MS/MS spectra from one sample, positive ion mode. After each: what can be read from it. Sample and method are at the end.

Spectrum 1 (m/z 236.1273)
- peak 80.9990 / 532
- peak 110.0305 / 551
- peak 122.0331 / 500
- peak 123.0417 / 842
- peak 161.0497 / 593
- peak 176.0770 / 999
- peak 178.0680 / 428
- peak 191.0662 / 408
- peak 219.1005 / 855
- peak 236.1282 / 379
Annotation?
Mass differences fit NH3 to 219.1005. No formula scored well. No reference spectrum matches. Elutes at 21 s.

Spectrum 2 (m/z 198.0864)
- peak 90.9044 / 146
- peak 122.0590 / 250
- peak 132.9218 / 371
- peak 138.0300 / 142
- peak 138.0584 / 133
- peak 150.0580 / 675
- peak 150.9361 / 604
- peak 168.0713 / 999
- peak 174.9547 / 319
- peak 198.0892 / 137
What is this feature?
Small ions: 138.0300 C5H4N3O2+. No formula scored well. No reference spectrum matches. Elutes at 30 s.

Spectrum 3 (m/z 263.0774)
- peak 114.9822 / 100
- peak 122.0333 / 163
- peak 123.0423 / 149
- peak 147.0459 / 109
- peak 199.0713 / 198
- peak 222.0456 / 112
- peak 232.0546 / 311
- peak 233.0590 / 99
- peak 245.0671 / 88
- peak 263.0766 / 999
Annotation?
Mass differences fit H2O to 245.0671. No formula scored well. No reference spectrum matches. Elutes at 33 s.

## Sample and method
Sample origin: Pseudo-nitzschia multistriata
Mass spectrometer: impact HD
Study design: and exo-metabolomes of different Pseudo-nitzschia multistriata diatom strains were profiled by LC-MS/MS. Cell pellets (endometabolome) and culture medium extracts (exometabolome) from many strains were analysed, together with medium blanks and QC runs.
Sample: material: culture supernatant (exometabolome); extract: methanol; C18 solid phase extraction
Title: Pseudo-nitzschia multistriata
MassIVE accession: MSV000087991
